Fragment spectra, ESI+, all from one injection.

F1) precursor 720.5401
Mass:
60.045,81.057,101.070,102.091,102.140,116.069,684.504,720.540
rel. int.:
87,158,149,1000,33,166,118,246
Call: By mass alone: 116.069 C5H10NO2+, 101.070 C4H9N2O+, 60.045 C2H6NO+. Retention 419 s.

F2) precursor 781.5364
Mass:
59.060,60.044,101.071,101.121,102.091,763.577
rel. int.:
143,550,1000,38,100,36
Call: By mass alone: 101.071 C4H9N2O+, 60.044 C2H6NO+, 59.060 C2H7N2+. Retention 428 s.

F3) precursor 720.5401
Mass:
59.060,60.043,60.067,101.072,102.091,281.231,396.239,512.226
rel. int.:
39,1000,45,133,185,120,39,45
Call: By mass alone: 101.072 C4H9N2O+, 60.043 C2H6NO+. Retention 419 s.

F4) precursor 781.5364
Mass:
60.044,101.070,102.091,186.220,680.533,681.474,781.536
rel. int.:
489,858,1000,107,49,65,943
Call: By mass alone: 101.070 C4H9N2O+, 60.044 C2H6NO+. Retention 428 s.

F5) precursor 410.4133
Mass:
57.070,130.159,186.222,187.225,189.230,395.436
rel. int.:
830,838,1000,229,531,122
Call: By mass alone: 130.159 C8H20N+, 57.070 C4H9+. Retention 425 s.

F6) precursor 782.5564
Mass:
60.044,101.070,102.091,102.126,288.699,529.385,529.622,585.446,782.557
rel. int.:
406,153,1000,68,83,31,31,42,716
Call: By mass alone: 101.070 C4H9N2O+, 60.044 C2H6NO+. Retention 421 s.

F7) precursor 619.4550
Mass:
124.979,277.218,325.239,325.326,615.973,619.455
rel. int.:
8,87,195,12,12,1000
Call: Ion formula probably C35H64NaO7+. This scan alone may not settle the call. Retention 415 s.

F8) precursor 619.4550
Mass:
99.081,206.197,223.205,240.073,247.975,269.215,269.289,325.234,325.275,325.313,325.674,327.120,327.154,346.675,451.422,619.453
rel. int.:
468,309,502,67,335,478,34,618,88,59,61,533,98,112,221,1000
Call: Ion formula probably C35H64NaO7+. This scan alone may not settle the call. Retention 416 s.

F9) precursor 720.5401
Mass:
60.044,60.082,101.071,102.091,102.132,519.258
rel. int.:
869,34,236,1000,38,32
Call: By mass alone: 101.071 C4H9N2O+, 60.044 C2H6NO+. Retention 415 s.

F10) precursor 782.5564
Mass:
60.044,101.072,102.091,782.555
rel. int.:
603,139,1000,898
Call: By mass alone: 101.072 C4H9N2O+, 60.044 C2H6NO+. Retention 428 s.

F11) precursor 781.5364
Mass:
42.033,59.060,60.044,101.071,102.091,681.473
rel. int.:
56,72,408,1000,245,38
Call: By mass alone: 101.071 C4H9N2O+, 60.044 C2H6NO+, 59.060 C2H7N2+, 42.033 C2H4N+. Retention 426 s.

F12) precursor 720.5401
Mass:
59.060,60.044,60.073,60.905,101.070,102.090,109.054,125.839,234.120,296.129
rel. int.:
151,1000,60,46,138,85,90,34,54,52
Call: By mass alone: 101.070 C4H9N2O+, 60.044 C2H6NO+, 59.060 C2H7N2+. Retention 414 s.

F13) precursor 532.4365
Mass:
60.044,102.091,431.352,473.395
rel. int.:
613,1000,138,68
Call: Ranked ion formulas (unconfirmed): C33H58NO4+ 0.77. Under C33H58NO4+: fragments: 473.395 C31H53O3+, 431.352 C28H47O3+, 102.091 C5H12NO+, 60.044 C2H6NO+. Retention 421 s.

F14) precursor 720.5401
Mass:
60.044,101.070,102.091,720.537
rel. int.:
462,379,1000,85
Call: By mass alone: 101.070 C4H9N2O+, 60.044 C2H6NO+. Retention 417 s.

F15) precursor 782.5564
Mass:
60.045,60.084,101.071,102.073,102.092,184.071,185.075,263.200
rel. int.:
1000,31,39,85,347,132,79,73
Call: By mass alone: 102.092 C5H12NO+, 60.045 C2H6NO+. Retention 423 s.

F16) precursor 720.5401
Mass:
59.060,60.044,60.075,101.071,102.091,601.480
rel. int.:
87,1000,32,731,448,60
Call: By mass alone: 101.071 C4H9N2O+, 60.044 C2H6NO+, 59.060 C2H7N2+. Retention 413 s.

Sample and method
Sample origin: Thapsia garganica
Preparation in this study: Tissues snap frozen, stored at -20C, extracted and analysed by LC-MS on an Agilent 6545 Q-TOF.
Data set: Thapsia Chemical Defense
Accession: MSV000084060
